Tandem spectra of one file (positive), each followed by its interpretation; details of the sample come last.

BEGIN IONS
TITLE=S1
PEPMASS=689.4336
211.1435 11 C11H19N2O2+
223.1549 38 C11H19N4O+
229.1544 100 C11H21N2O3+
230.1573 12
245.1281 10
251.1498 45 C12H19N4O2+
344.1809 12
439.2901 25
461.2857 18
689.4312 37 C34H57N8O7+ precursor
END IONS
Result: Likely formula C34H56N8O7 ([M+H]+, ion C34H57N8O7+). Estimated probability 0.97. Retention time: 4.3 min.
Chance of each structure for C34H56N8O7 [M+H]+: 0.28 CC(C)CC(NC(=O)C1CCCN1C(=O)C(CC(C)C)NC(=O)C1CCCN1C(=O)C(CC(C)C)NC(=O)C(N)Cc1cnc[nH]1)C(=O)O | 0.72 something else

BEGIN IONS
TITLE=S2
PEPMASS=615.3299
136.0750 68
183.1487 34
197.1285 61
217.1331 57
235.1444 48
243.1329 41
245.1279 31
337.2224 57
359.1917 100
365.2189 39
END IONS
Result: Formula: undetermined. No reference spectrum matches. Retention time: 4.4 min.

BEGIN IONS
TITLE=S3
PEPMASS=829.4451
217.1336 15 C13H17N2O+
227.1019 23
229.1552 11
245.1282 15
344.1816 100
345.1841 15
588.3003 45
589.3047 15
659.3385 10
829.4432 20 C40H61N8O11+ precursor
END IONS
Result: Likely formula C40H60N8O11 ([M+H]+, ion C40H61N8O11+). Estimated probability 0.81. Retention time: 4.4 min.

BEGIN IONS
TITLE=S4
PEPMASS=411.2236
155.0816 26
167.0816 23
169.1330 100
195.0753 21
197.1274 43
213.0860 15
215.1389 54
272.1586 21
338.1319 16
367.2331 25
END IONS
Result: Losses from the precursor: CO2 to 367.2331. Formula candidates: C19H31N4O6+ (score 0.08, explains 93%). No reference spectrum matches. Retention time: 4.4 min.

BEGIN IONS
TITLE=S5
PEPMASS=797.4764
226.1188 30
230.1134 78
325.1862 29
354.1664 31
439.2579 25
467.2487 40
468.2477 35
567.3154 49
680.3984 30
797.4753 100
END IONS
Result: Best ion formula, uncertain: C37H65N8O11+. Estimated probability 0.62. Retention time: 4.4 min.

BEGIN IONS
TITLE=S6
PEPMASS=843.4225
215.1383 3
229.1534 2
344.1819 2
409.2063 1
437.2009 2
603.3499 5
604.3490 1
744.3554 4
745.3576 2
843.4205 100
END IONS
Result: Likely formula C38H60N8O12 ([M+Na]+, ion C38H60N8NaO12+). This ion alone may not settle the call. Estimated probability 0.87. Retention time: 4.4 min.

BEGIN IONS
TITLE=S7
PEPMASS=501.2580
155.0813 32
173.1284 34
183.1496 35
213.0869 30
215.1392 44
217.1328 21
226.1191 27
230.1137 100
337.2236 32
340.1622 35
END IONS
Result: Formula: undetermined. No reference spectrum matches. Retention time: 4.5 min.

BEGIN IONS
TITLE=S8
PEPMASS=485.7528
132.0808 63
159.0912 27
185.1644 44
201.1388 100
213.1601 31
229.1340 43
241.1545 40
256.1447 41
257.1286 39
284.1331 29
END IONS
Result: Fragments with one fitting formula: 132.0808 C9H10N+. Formula: undetermined. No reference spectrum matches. Retention time: 4.5 min.

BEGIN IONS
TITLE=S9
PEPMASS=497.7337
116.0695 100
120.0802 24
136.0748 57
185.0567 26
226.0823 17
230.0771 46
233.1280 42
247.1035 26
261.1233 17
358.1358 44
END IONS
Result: Fragments with one fitting formula: 120.0802 C8H10N+, 116.0695 C5H10NO2+. Formula: undetermined. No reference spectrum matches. Retention time: 4.6 min.

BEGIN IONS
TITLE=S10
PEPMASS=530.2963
127.0855 22 C6H11N2O+
155.0810 40 C7H11N2O2+
186.1235 12 C8H16N3O2+
217.1327 4 C13H17N2O+
219.1337 5 C9H19N2O4+
229.1541 100 C11H21N2O3+
230.1588 12
284.1259 17 C17H18NO3+
302.1485 6 C16H20N3O3+
397.2081 7
END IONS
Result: [M+H]+ of C27H39N5O6; a weak lead is CCC(C)C(NC(=O)C1CCCN1C(=O)C(Cc1ccccc1)NC(=O)C1CCCN1C(=O)CN)C(=O)O or something close to it. Class: Polypeptides. Estimated probability 0.52. Retention time: 4.6 min.
Chance of each structure for C27H39N5O6 [M+H]+: 0.29 CCC(C)C(NC(=O)C1CCCN1C(=O)C(Cc1ccccc1)NC(=O)C1CCCN1C(=O)CN)C(=O)O | 0.17 CC(C)CC(NC(=O)C1CCCN1C(=O)C(Cc1ccccc1)NC(=O)C1CCCN1C(=O)CN)C(=O)O | 0.54 something else

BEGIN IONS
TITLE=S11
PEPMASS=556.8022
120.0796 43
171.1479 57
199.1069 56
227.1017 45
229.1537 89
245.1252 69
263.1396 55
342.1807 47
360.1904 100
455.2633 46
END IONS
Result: Formula: undetermined. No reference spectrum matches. Retention time: 4.6 min.

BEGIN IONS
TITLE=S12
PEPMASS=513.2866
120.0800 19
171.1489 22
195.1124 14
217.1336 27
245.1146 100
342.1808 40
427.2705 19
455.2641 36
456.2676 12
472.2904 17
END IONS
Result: Fragments with one fitting formula: 120.0800 C8H10N+. Formula: undetermined. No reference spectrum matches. Retention time: 4.6 min.

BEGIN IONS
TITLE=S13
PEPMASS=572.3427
120.0799 10 C8H10N+
169.1331 33 C9H17N2O+
197.1280 28 C10H17N2O2+
217.1332 26 C13H17N2O+
245.1281 23 C14H17N2O2+
279.1694 16 C15H23N2O3+
376.2221 36
473.2751 100 C25H37N4O5+ (C5H9NO lost)
474.2802 27
572.3431 11 C30H46N5O6+ precursor
END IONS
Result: [M+H]+ of C30H45N5O6; a weak lead is CC(C)CC(NC(=O)C(Cc1ccccc1)NC(=O)C1CCCN1C(=O)C1CCCN1C(=O)C(N)C(C)C)C(=O)O or something close to it. Class: Polypeptides. Estimated probability 0.58. Retention time: 4.6 min.
Chance of each structure for C30H45N5O6 [M+H]+: 0.58 CC(C)CC(NC(=O)C(Cc1ccccc1)NC(=O)C1CCCN1C(=O)C1CCCN1C(=O)C(N)C(C)C)C(=O)O | 0.42 something else

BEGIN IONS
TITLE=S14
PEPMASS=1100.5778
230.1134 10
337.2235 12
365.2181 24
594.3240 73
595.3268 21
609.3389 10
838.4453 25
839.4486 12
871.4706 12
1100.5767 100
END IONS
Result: Composition C55H78N11O13+; not identified further. Class: Carboxylic acids and derivatives. Estimated probability 0.98. Retention time: 4.6 min.

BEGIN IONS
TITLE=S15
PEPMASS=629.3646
127.0859 24 C6H11N2O+
155.0816 59 C7H11N2O2+
183.1484 100 C10H19N2O+
211.1435 83 C11H19N2O2+
217.1334 18 C13H17N2O+
229.1531 29 C11H21N2O3+
231.1711 17
284.1396 25
328.2225 96
329.2253 18
END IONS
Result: [M+H]+ of C32H48N6O7; a weak lead is CCC(C)C(NC(=O)C1CCCN1C(=O)C(Cc1ccccc1)NC(=O)C1CCCN1C(=O)CN)C(=O)NC(C(=O)O)C(C)C or something close to it. Class: Polypeptides. Estimated probability 0.52. Retention time: 4.7 min.
Chance of each structure for C32H48N6O7 [M+H]+: 0.42 CCC(C)C(NC(=O)C1CCCN1C(=O)C(Cc1ccccc1)NC(=O)C1CCCN1C(=O)CN)C(=O)NC(C(=O)O)C(C)C | 0.07 CC(C)CC(NC(=O)C1CCCN1C(=O)C(Cc1ccccc1)NC(=O)C1CCCN1C(=O)CN)C(=O)NC(C(=O)O)C(C)C (in silico) | 0.51 something else

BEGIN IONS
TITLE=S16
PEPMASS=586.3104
136.0747 65 C8H10NO+
155.0811 53 C7H11N2O2+
183.1495 81 C10H19N2O+
204.0973 49 C7H14N3O4+
212.1026 54 C9H14N3O3+
217.1329 69 C13H17N2O+
252.1337 47 C12H18N3O3+
301.1497 100
337.2218 85
365.2194 58 C23H29N2O2+
END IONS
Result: Best ion formula, uncertain: C26H44N5O10+. The call may need more than this one scan. Estimated probability 0.62. Retention time: 4.8 min.

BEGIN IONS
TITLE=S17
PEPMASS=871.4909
217.1331 14 C13H17N2O+
227.1029 24
245.1312 15
344.1815 100
345.1837 17
528.3190 13
588.3019 64
589.3041 17
659.3375 21
871.4931 37 C43H67N8O11+ precursor
END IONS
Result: Likely formula C43H66N8O11 ([M+H]+, ion C43H67N8O11+). Estimated probability 0.75. Retention time: 4.8 min.

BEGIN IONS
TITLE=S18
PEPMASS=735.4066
136.0750 23 C8H10NO+
185.1653 22
213.1227 64 C10H17N2O3+
213.1591 30 C11H21N2O2+
217.1340 76 C13H17N2O+
245.1282 100 C14H17N2O2+
261.1223 18 C14H17N2O3+
263.1388 23 C14H19N2O3+
360.1909 76
523.2529 34 C28H35N4O6+
END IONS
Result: [M+H]+ of C39H54N6O8; a weak lead is CC(C)CC(N)C(=O)NC(C(=O)NC(Cc1ccc(O)cc1)C(=O)N1CCCC1C(=O)NC(Cc1ccccc1)C(=O)N1CCCC1C(=O)O)C(C)C or something close to it. Class: Polypeptides. Estimated probability 0.52. Retention time: 4.8 min.
Chance of each structure for C39H54N6O8 [M+H]+: 0.38 CC(C)CC(N)C(=O)NC(C(=O)NC(Cc1ccc(O)cc1)C(=O)N1CCCC1C(=O)NC(Cc1ccccc1)C(=O)N1CCCC1C(=O)O)C(C)C | 0.03 CCC(C)C(NC(=O)C(N)C(C)C)C(=O)NC(Cc1ccc(O)cc1)C(=O)N1CCCC1C(=O)NC(Cc1ccccc1)C(=O)N1CCCC1C(=O)O (in silico) | 0.59 something else

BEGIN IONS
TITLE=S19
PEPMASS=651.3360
183.1482 9 C10H19N2O+
211.1436 11 C11H19N2O2+
212.1032 46
213.1034 9
229.1541 100 C11H21N2O3+
230.1120 8 C9H16N3O4+
230.1578 14
309.1488 11
341.1481 8
440.2452 17
END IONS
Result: Likely formula C30H46N6O10 ([M+H]+, ion C30H47N6O10+). A better scan would help confirm this. Estimated probability 0.88. Retention time: 4.8 min.

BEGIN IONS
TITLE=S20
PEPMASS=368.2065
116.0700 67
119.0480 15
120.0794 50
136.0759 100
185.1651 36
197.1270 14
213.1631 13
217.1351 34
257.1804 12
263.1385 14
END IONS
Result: Fragments with one fitting formula: 136.0759 C8H10NO+, 116.0700 C5H10NO2+. Formula: undetermined. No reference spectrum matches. Retention time: 4.8 min.

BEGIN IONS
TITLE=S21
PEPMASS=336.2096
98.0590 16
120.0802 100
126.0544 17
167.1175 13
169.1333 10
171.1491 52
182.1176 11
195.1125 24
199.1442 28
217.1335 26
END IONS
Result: Fragments with one fitting formula: 171.1491 C9H19N2O+, 120.0802 C8H10N+. Formula: undetermined. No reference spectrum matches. Retention time: 4.8 min.

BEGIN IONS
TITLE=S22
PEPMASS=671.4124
120.0800 5 C8H10N+
217.1332 11 C13H17N2O+
245.1284 14 C14H17N2O2+
279.1699 11 C15H23N2O3+
342.1805 5
360.1917 8
376.2226 25
377.2257 6
473.2755 100 C25H37N4O5+ (C10H18N2O2 lost)
474.2784 35
END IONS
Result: [M+H]+ of C35H54N6O7; a weak lead is CC(C)CC(NC(=O)C(Cc1ccccc1)NC(=O)C1CCCN1C(=O)C1CCCN1C(=O)C(NC(=O)C(N)C(C)C)C(C)C)C(=O)O or something close to it. Class: Polypeptides. Estimated probability 0.58. Retention time: 4.9 min.
Chance of each structure for C35H54N6O7 [M+H]+: 0.58 CC(C)CC(NC(=O)C(Cc1ccccc1)NC(=O)C1CCCN1C(=O)C1CCCN1C(=O)C(NC(=O)C(N)C(C)C)C(C)C)C(=O)O | 0.05 CCC(C)C(NC(=O)C(Cc1ccccc1)NC(=O)C1CCCN1C(=O)C1CCCN1C(=O)C(NC(=O)C(N)C(C)C)C(C)C)C(=O)O (in silico) | 0.37 something else

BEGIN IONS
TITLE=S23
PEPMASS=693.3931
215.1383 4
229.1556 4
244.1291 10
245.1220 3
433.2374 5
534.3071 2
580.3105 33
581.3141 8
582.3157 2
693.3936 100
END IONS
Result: [M+Na]+ of C35H54N6O7; a weak lead is CC(C)CC(NC(=O)C(Cc1ccccc1)NC(=O)C1CCCN1C(=O)C1CCCN1C(=O)C(NC(=O)C(N)C(C)C)C(C)C)C(=O)O or something close to it. Class: Polypeptides. This ion alone may not settle the call. Estimated probability 0.53. Retention time: 4.9 min.

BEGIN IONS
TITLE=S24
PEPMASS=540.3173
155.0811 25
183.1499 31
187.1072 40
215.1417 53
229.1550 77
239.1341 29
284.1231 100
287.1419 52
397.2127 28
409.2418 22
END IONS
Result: Formula: undetermined. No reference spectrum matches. Retention time: 4.9 min.

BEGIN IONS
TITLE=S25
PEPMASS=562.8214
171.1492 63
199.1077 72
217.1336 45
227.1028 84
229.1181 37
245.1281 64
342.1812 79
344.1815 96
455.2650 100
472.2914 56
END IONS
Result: Fragments with one fitting formula: 171.1492 C9H19N2O+. Formula: undetermined. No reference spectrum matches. Retention time: 4.9 min.

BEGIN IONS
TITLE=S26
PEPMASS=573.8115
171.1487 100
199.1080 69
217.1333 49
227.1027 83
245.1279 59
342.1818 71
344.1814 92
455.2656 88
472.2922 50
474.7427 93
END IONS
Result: Formula: undetermined. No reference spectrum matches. Retention time: 5.0 min.

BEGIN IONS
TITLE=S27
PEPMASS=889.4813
217.1340 9 C13H17N2O+
229.1553 24
245.1286 11
263.1391 8
286.1767 10
383.2289 100
384.2324 20
627.3491 37
628.3531 13
889.4815 29 C46H65N8O10+ precursor
END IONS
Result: [M+H]+ of C46H64N8O10; a weak lead is CCC(C)C(NC(=O)C1CCCN1C(=O)CNC(=O)C1CCCN1C(=O)C(Cc1ccccc1)NC(=O)C1CCCN1C(=O)C(Cc1ccc(O)cc1)NC(=O)C(N)C(C)C)C(=O)O or something close to it. Class: Carboxylic acids and derivatives. Estimated probability 0.51. Retention time: 5.0 min.
Chance of each structure for C46H64N8O10 [M+H]+: 0.38 CCC(C)C(NC(=O)C1CCCN1C(=O)CNC(=O)C1CCCN1C(=O)C(Cc1ccccc1)NC(=O)C1CCCN1C(=O)C(Cc1ccc(O)cc1)NC(=O)C(N)C(C)C)C(=O)O | 0.62 something else

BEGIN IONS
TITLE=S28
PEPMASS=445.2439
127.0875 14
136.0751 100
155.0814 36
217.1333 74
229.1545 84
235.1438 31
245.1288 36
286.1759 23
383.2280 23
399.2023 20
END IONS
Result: Losses from the precursor: C2H6O to 399.2023. Formula candidates: C23H33N4O5+ (score 0.11, explains 92%). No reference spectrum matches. Retention time: 5.0 min.

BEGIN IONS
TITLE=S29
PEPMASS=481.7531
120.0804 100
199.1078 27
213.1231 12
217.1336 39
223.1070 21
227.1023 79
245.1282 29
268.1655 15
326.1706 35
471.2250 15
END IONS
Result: Fragments with one fitting formula: 120.0804 C8H10N+. Formula: undetermined. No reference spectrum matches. Retention time: 5.0 min.

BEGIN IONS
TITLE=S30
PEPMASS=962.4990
227.1019 33
245.1277 23 C14H17N2O2+
326.1716 60
548.2701 100
549.2751 30
570.2925 24
740.3956 29
792.3928 83
793.3976 33
962.4987 81 C48H68N9O12+ precursor
END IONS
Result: Likely formula C48H67N9O12 ([M+H]+, ion C48H68N9O12+). Class: Carboxylic acids and derivatives. Estimated probability 0.85. Retention time: 5.0 min.
Chance of each structure for C48H67N9O12 [M+H]+: 0.14 CC(NC(=O)C(N)C(C)C)C(=O)N1CCCC1C(=O)NC(Cc1ccccc1)C(=O)N1CCCC1C(=O)NC(CCC(=O)O)C(=O)NC(C(=O)NC(Cc1ccccc1)C(=O)NCC(=O)O)C(C)C (in silico) | 0.86 something else

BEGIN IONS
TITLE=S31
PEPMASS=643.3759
178.1332 73 C10H16N3+
183.1490 73 C10H19N2O+
206.1283 85 C11H16N3O+
211.1436 59 C11H19N2O2+
229.1525 29 C11H21N2O3+
230.1138 24
244.1282 24 C10H18N3O4+
291.2173 54
319.2122 100
342.2383 40
END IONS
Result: Likely formula C33H50N6O7 ([M+H]+, ion C33H51N6O7+). A better scan would help confirm this. Estimated probability 0.80. Retention time: 5.1 min.
Chance of each structure for C33H50N6O7 [M+H]+: 0.07 CCC(C)C(NC(=O)C1CCCN1C(=O)C(Cc1ccccc1)NC(=O)C1CCCN1C(=O)CN)C(=O)NC(CC(C)C)C(=O)O | 0.06 CCC(C)C(NC(=O)C(NC(=O)C1CCCN1C(=O)C(Cc1ccccc1)NC(=O)C1CCCN1C(=O)CN)C(C)CC)C(=O)O | 0.87 something else

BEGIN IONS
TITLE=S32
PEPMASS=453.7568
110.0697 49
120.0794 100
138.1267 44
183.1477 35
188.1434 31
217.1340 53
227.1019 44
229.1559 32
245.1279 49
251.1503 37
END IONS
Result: Fragments with one fitting formula: 138.1267 C9H16N+. Formula: undetermined. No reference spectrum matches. Retention time: 5.1 min.

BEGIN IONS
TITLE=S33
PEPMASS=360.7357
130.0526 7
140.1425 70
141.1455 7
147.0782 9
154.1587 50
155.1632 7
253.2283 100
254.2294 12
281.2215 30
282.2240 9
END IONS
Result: Fragments with one fitting formula: 154.1587 C10H20N+, 140.1425 C9H18N+. Formula: undetermined. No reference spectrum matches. Retention time: 5.1 min.

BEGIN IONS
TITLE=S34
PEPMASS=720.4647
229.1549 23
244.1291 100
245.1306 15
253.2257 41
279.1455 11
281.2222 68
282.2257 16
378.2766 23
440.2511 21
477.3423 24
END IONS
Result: Formula: undetermined. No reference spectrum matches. Retention time: 5.1 min.

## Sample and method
Organism: Staphylococcus aureus
Acquired on: impact
Medium: CA-MHB
Method: positive polarity, MS2
Strain: LAC
Time: 3.5 h
Dataset: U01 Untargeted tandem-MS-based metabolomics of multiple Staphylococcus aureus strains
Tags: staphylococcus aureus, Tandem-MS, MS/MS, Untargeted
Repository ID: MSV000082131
